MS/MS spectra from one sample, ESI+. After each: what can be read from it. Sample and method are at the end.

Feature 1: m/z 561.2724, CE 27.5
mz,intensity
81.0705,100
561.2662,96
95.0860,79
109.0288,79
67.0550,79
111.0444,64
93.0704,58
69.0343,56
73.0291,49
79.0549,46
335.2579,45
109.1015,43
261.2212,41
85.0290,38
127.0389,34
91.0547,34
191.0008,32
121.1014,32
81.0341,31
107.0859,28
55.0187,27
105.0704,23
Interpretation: By mass alone: 111.0444 C6H7O2+, 109.0288 C6H5O2+, 95.0860 C7H11+. No confident formula. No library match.

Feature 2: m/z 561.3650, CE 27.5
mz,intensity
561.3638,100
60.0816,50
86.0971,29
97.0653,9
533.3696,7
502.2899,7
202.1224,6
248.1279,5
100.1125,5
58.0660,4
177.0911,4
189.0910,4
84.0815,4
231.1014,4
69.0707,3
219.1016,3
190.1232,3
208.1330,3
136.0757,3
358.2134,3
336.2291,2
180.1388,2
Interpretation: Mass differences fit CO to 533.3696. By mass alone: 136.0757 C8H10NO+, 100.1125 C6H14N+, 97.0653 C6H9O+. No confident formula. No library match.

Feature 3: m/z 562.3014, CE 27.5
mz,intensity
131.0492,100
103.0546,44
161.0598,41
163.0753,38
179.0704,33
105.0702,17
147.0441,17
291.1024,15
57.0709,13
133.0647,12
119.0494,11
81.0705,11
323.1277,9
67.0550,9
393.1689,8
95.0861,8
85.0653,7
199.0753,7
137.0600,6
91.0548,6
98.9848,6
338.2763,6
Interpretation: [M+NH4]+ of C30H40O9; a weak lead is COc1cc(C(O)C(COC(=O)CC(C)C)Oc2ccc(C=CCOC(=O)CC(C)C)cc2OC)ccc1O or something close to it. Confidence 0.51.
Possible structures for C30H40O9 [M+NH4]+ (probability): COc1cc(C(O)C(COC(=O)CC(C)C)Oc2ccc(C=CCOC(=O)CC(C)C)cc2OC)ccc1O 0.41 | none of these 0.59

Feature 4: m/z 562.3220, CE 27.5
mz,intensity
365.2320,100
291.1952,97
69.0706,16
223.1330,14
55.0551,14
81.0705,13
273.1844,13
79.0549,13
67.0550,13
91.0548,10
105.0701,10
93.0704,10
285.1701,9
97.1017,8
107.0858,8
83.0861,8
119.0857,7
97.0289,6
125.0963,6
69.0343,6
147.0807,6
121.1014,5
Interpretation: Fragment formulas: 365.2320 C21H33O5+, 291.1952 C18H27O3+, 223.1330 C13H19O3+, 69.0706 C5H9+. Likely formula C27H44O11 ([M+NH4]+, ion C27H48NO11+). Confidence 0.87.

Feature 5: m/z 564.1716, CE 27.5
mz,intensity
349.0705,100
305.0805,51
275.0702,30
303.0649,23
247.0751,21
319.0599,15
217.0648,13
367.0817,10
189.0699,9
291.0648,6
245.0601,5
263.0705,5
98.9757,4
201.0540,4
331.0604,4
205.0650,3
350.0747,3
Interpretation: Fragments: 305.0805 C19H13O4+, 275.0702 C18H11O3+. Ion formula probably C26H30NO13+. Confidence 0.59.

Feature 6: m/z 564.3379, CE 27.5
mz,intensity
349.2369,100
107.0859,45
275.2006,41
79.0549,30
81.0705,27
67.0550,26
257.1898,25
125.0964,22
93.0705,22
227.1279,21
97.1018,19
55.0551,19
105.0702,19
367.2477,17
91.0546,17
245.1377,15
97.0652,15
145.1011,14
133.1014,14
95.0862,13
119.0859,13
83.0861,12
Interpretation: Likely formula C27H46O11 ([M+NH4]+, ion C27H50NO11+). Confidence 0.96.

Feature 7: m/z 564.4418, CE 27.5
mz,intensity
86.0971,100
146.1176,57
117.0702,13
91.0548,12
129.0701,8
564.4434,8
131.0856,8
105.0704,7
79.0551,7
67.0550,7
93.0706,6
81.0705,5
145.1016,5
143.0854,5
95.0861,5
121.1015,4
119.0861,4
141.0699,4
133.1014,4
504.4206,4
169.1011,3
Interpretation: Fragment formulas: 146.1176 C7H16NO2+, 86.0971 C5H12N+. Likely formula C37H57NO3 ([M+H]+, ion C37H58NO3+). Confidence 0.71.
Possible structures for C37H57NO3 [M+H]+ (probability): CCC=CCC=CCC=CCC=CCC=CCC=CCC=CCC=CCCCCC(=O)NC(CC(C)C)C(=O)OC (in silico) 0.10 | none of these 0.90

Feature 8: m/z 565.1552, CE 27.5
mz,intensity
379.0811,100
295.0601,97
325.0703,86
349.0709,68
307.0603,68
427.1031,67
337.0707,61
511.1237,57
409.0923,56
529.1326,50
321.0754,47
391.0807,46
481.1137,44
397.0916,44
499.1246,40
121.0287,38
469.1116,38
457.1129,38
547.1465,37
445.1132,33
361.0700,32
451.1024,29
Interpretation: Mass differences fit 3 H2O to 511.1237. Assigned ions: 325.0703 C18H13O6+, 295.0601 C17H11O5+. Ion formula C26H29O14+; adduct and structure open. Class: Flavonoids. Confidence 1.00.

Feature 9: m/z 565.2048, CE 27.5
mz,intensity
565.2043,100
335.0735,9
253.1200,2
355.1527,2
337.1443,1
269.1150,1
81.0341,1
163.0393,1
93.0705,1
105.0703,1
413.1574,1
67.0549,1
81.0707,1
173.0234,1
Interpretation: Ion formula probably C29H34NaO10+. Confidence 0.89.
Possible structures for C29H34O10 [M+Na]+ (probability): Roritoxin A, CC1=CC2OC3CC4OC(=O)C=CC=CC56OCCC(=CC(=O)OCC2(CC1)C4(C)C31CO1)C5OC(O)C6O 0.16 | Lucensimycin B, CC(=O)OC1CC2C(C=CC3CC(C=CC=CC=CC(=O)O)C4(C(=O)OC(CO)C4=O)C(=O)C32C)C(O)C1C 0.04 | none of these 0.80

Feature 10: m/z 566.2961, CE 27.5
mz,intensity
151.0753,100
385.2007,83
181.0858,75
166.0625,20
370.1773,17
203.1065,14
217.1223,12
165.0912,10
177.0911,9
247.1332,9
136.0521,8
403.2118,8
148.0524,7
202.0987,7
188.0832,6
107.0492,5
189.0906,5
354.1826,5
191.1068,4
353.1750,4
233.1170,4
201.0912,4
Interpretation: Ion formula probably C29H44NO10+. Confidence 0.59.

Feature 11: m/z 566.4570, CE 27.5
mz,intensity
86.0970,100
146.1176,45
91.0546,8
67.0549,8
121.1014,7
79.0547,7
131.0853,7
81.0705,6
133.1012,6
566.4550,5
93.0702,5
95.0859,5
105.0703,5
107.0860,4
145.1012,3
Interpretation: Ion formula probably C37H60NO3+. Class: Carboxylic acids and derivatives. Confidence 0.81.

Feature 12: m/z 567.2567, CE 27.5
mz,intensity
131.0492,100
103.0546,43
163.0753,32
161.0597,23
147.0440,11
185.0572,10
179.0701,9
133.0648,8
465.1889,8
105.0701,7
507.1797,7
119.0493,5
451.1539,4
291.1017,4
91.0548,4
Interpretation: Fragment formulas: 131.0492 C9H7O+, 103.0546 C8H7+. [M+Na]+ of C30H40O9; best candidate, uncertain: COc1cc(C(O)C(COC(=O)CC(C)C)Oc2ccc(C=CCOC(=O)CC(C)C)cc2OC)ccc1O. Class: Phenols. Confidence 0.62.
Possible structures for C30H40O9 [M+Na]+ (probability): COc1cc(C(O)C(COC(=O)CC(C)C)Oc2ccc(C=CCOC(=O)CC(C)C)cc2OC)ccc1O 0.62 | none of these 0.38

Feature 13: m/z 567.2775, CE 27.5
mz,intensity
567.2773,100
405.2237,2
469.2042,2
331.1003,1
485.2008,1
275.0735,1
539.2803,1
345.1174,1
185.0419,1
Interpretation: Likely formula C27H44O11 ([M+Na]+, ion C27H44NaO11+). Confidence 0.90.

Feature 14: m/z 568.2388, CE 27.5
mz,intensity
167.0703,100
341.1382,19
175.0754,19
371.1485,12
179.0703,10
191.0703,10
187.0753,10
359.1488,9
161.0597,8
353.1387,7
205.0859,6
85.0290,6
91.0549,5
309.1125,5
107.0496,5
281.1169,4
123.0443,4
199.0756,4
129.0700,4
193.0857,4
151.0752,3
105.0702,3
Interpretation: Peaks explained: 341.1382 C20H21O5+, 167.0703 C9H11O3+. [M+NH4]+ of C27H34O12; a weak lead is COc1cc(C2Oc3c(OC)cc(C=CCO)cc3C2COC2OC(CO)C(O)C(O)C2O)cc(OC)c1O or something close to it. Class: 2-arylbenzofuran flavonoids. Confidence 0.51.

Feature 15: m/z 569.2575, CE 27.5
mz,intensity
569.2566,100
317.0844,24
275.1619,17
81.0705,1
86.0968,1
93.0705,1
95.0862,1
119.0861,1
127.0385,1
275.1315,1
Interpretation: Likely formula C26H42O12 ([M+Na]+, ion C26H42NaO12+). Confidence 0.85.

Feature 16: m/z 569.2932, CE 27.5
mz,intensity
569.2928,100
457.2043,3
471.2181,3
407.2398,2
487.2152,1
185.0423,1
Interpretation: Mass differences fit C6H10O5 to 407.2398. Likely formula C27H46O11 ([M+Na]+, ion C27H46NaO11+). Confidence 0.89.

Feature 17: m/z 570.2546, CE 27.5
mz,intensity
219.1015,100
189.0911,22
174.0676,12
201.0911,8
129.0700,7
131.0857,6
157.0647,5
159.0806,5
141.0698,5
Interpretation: [M+NH4]+ of C27H36O12; a weak lead is 5'-Methoxyisolariciresinol 3alpha-O-beta-glucopyranoside, COc1cc2c(cc1O)C(c1cc(OC)c(O)c(OC)c1)C(COC1OC(CO)C(O)C(O)C1O)C(CO)C2 or something close to it. Class: Lignan glycosides. Confidence 0.52.
Possible structures for C27H36O12 [M+NH4]+ (probability): 5'-Methoxyisolariciresinol 3alpha-O-beta-glucopyranoside, COc1cc2c(cc1O)C(c1cc(OC)c(O)c(OC)c1)C(COC1OC(CO)C(O)C(O)C1O)C(CO)C2 0.17 | Lyoniside, COc1cc(C2c3c(cc(OC)c(O)c3OC)CC(CO)C2COC2OCC(O)C(O)C2O)cc(OC)c1O 0.13 | none of these 0.70

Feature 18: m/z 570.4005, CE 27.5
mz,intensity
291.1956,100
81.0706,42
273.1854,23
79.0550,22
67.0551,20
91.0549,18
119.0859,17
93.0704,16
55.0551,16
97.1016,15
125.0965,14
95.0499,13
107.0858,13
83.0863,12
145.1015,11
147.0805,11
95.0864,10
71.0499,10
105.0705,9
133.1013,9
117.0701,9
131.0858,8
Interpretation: Ion formula probably C31H56NO8+. Confidence 0.59.

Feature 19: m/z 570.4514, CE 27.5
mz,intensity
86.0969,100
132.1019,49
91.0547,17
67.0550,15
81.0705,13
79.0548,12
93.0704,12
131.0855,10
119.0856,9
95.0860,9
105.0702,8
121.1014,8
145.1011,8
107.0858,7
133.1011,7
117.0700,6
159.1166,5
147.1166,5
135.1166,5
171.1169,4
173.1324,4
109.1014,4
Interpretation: Fragment formulas: 132.1019 C6H14NO2+, 91.0547 C7H7+, 86.0969 C5H12N+, 67.0550 C5H7+. Ion formula probably C36H60NO4+. Confidence 0.83.

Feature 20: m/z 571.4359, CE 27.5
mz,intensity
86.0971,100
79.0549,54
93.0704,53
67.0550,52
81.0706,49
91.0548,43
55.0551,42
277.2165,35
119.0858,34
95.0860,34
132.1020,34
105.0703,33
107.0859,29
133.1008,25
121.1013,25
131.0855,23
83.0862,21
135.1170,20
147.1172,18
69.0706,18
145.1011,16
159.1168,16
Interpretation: By mass alone: 119.0858 C9H11+, 93.0704 C7H9+, 91.0548 C7H7+. Possible markers: 91.0548 (benzyl or tropylium). No confident formula. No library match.

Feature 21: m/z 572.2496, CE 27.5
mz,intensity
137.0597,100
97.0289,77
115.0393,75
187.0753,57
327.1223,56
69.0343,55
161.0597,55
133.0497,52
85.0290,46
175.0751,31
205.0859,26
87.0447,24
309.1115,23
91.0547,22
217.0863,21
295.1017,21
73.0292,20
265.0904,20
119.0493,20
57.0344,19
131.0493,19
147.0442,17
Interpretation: By mass alone: 133.0497 C5H9O4+, 115.0393 C5H7O3+, 97.0289 C5H5O2+. No confident formula. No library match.

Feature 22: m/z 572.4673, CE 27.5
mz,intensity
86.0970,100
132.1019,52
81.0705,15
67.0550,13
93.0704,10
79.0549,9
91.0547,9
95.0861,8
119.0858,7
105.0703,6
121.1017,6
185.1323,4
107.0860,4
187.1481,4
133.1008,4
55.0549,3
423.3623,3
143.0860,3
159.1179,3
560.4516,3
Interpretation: Ion formula probably C36H62NO4+. Confidence 0.76.

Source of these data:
Species named by the depositors: Rostellularia procumbens
Mass spectrometer: Q Exactive
Dataset: Reference metabolome of Rostellularia procumbens, several tissues, redundant spectra removed
